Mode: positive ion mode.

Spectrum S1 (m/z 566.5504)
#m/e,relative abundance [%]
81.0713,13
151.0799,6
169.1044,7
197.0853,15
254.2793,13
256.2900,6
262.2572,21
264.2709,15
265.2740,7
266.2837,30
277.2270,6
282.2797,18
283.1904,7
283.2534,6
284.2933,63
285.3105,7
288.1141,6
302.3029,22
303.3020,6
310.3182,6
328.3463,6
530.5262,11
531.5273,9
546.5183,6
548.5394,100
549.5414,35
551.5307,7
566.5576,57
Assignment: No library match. No formula scored well. Neutral losses: H2O to 548.5394, 2 H2O to 530.5262. tR 9.1 min.

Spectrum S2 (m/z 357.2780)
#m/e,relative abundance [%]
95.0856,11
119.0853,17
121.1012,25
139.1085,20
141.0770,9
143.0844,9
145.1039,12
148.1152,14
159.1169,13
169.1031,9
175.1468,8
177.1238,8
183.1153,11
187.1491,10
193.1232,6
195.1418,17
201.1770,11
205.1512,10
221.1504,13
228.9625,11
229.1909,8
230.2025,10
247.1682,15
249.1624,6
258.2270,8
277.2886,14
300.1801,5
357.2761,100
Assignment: Tentative composition C24H37O2+. tR 9.2 min.

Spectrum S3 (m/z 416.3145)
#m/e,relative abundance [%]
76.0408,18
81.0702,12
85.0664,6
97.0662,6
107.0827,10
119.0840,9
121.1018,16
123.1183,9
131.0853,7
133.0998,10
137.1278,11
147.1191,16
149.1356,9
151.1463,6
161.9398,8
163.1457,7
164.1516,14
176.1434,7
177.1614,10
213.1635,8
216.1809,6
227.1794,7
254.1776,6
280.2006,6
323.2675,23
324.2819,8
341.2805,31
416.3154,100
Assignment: Composition C26H42NO3+; not identified further. A better scan would help confirm this. tR 9.3 min.

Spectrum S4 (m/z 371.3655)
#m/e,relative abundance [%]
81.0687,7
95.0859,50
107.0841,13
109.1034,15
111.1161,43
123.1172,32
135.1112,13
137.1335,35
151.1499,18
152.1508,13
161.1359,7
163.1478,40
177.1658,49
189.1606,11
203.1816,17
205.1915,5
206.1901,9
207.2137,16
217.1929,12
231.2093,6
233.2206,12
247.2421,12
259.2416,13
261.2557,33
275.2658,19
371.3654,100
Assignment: Tentative composition C27H47+. tR 9.4 min.

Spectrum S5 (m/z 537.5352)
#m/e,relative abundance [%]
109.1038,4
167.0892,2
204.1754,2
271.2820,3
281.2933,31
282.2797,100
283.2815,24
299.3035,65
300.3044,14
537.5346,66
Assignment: Tentatively N-[2-(hexadecanoylamino)ethyl]hexadecanamide, CCCCCCCCCCCCCCCC(=O)NCCNC(=O)CCCCCCCCCCCCCCC or a related isomer (C34H68N2O2, [M+H]+). Likely class: Fatty Acyls. A better scan would help confirm this. Estimated probability 0.63. tR 9.5 min.
Possible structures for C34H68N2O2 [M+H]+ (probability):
  0.63 N-[2-(hexadecanoylamino)ethyl]hexadecanamide, CCCCCCCCCCCCCCCC(=O)NCCNC(=O)CCCCCCCCCCCCCCC
  0.37 other
Annotated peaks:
  m/z 281.2933 C18H37N2+
  m/z 282.2797 C18H36NO+
  m/z 299.3035 C18H39N2O+
  m/z 537.5346 C34H69N2O2+ precursor

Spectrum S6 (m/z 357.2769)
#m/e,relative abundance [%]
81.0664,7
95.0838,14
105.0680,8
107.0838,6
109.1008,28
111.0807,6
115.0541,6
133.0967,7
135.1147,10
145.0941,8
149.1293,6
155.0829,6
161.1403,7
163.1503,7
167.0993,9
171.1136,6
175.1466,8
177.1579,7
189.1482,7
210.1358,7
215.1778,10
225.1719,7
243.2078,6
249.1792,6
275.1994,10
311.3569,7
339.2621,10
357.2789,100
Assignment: Tentative composition C24H37O2+. tR 9.9 min.

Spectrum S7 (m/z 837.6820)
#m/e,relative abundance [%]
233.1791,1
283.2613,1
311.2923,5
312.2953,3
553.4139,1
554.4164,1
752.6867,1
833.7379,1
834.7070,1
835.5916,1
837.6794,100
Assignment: Tentative composition C48H94NaO9+. This ion alone may not settle the call. Estimated probability 0.55. tR 10.0 min.
Annotated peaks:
  m/z 283.2613 C18H35O2+
  m/z 311.2923 C20H39O2+
  m/z 837.6794 C48H94NaO9+ precursor

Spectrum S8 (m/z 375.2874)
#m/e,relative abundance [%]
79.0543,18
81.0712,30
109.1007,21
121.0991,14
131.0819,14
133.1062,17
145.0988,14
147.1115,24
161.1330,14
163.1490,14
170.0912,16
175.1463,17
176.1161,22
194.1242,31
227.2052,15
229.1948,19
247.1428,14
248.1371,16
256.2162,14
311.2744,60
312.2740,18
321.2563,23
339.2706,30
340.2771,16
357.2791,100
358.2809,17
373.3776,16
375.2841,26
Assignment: Tentative composition C24H39O3+. tR 10.0 min.

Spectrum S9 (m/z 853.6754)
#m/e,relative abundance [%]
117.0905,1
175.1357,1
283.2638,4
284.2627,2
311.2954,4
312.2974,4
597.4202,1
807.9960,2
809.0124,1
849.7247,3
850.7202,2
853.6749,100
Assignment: Composition C48H94NaO10+; not identified further. This ion alone may not settle the call. tR 10.0 min.

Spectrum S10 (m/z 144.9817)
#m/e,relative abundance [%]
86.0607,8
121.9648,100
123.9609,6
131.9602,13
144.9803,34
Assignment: Likely inorganic or metal-containing ion. Estimated probability 0.80. tR 10.1 min.

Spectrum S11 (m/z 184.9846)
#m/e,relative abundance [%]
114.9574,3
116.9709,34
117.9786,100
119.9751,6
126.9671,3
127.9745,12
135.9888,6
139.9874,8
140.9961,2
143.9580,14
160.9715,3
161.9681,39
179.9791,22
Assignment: Likely inorganic or metal-containing ion. Estimated probability 0.80. tR 10.3 min.

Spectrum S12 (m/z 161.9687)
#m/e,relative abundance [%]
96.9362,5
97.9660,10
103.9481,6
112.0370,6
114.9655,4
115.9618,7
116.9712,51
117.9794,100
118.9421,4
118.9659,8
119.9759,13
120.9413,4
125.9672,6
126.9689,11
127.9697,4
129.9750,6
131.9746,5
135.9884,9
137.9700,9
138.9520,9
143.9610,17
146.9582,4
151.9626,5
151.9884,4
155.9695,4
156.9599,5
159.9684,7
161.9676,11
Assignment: Likely inorganic or metal-containing ion. Estimated probability 0.80. tR 10.3 min.

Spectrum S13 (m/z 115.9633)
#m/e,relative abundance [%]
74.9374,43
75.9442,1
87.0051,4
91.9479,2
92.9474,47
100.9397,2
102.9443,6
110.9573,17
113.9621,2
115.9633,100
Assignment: Likely inorganic or metal-containing ion. Estimated probability 0.80. tR 10.3 min.

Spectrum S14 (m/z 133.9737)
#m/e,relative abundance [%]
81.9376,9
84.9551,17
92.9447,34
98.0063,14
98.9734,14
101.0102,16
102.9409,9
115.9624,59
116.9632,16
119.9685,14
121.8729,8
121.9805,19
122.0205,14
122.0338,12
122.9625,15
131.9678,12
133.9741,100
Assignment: Reads as nickel adduct ion (NiC2H6NO2+). A better scan would help confirm this. Estimated probability 0.79. tR 10.3 min.

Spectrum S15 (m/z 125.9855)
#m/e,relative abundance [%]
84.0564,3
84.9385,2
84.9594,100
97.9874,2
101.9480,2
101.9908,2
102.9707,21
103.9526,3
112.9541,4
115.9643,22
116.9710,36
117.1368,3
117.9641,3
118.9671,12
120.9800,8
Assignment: Likely inorganic or metal-containing ion. Estimated probability 0.80. tR 10.3 min.

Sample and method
Organism: Homo sapiens
Mass spectrometer: maXis
Study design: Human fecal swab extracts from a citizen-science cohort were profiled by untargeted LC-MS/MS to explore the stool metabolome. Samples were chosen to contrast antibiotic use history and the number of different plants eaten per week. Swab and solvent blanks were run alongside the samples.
Extract: 90% ethanol
Material: feces (swab extract)
Dataset: AMG 500 09202016
Keywords: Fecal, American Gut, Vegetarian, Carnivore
